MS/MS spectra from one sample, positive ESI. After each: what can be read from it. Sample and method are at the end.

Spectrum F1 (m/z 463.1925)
(93.0708, 2%)
(105.0364, 2%)
(107.0856, 3%) = C8H11+
(109.0989, 3%)
(121.1011, 2%) = C9H13+
(123.0807, 3%) = C8H11O+
(129.0500, 2%)
(135.1172, 2%) = C10H15+
(149.0585, 2%) = C9H9O2+
(163.0738, 2%)
(201.1264, 2%) = C14H17O+
(216.1262, 2%)
(227.1286, 2%)
(243.0824, 15%) = C9H16NaO6+
(293.1724, 2%)
(341.1552, 9%) = C15H26NaO7+
(347.1090, 8%) = C16H20NaO7+
(460.2707, 5%)
(461.2424, 6%)
(461.2819, 5%)
(463.1913, 100%) = C22H32NaO9+ (precursor)
Assignment: Ion formula probably C22H32NaO9+. This scan alone may not settle the call. tR 326 s.

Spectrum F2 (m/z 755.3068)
(195.1183, 4%)
(253.1570, 13%) = C18H21O+
(254.1607, 3%)
(299.1381, 2%)
(313.1790, 7%) = C20H25O3+
(314.1808, 2%)
(395.1826, 3%)
(409.1586, 2%)
(455.2028, 3%) = C24H32NaO7+
(515.2227, 6%) = C26H36NaO9+
(575.2458, 8%) = C28H40NaO11+
(576.2501, 3%)
(635.2635, 21%) = C30H44NaO13+
(636.2664, 6%)
(695.2840, 41%) = C32H48NaO15+ (C2H4O2 lost)
(696.2896, 16%)
(697.2945, 3%)
(755.3068, 100%) = C34H52NaO17+ (precursor)
Assignment: Ion formula probably C34H52NaO17+. tR 332 s.

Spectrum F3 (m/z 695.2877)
(169.0976, 4%)
(170.1075, 3%)
(211.1465, 2%) = C16H19+
(227.1283, 3%) = C12H19O4+
(253.1558, 22%) = C16H22NaO+
(254.1580, 3%)
(335.1633, 5%) = C22H23O3+
(337.1010, 5%)
(351.2169, 6%) = C20H31O5+
(353.1996, 3%)
(365.1384, 6%) = C22H21O5+
(371.2094, 6%)
(379.2082, 5%) = C19H32NaO6+
(381.1852, 3%)
(381.2251, 2%)
(385.1888, 4%)
(395.1791, 4%)
(409.1584, 3%)
(455.2031, 6%) = C24H32NaO7+
(515.2208, 10%) = C26H36NaO9+
(575.2401, 17%)
(576.2426, 7%)
(635.2652, 38%) = C30H44NaO13+ (C2H4O2 lost)
(636.2679, 12%)
(637.2717, 3%)
(693.3009, 3%)
(693.4176, 3%)
(695.2866, 100%) = C32H48NaO15+ (precursor)
Assignment: Likely formula C32H48O15 ([M+Na]+, ion C32H48NaO15+). This scan alone may not settle the call. tR 332 s.

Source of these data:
Organism: Homo sapiens
Acquired on: maXis
Preparation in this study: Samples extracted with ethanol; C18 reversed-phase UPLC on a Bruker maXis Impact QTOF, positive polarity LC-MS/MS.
Method: C18 RP-UPLC maXis Impact positive mode
Clinical group: healthy late preterm infant
Material: feces
Repository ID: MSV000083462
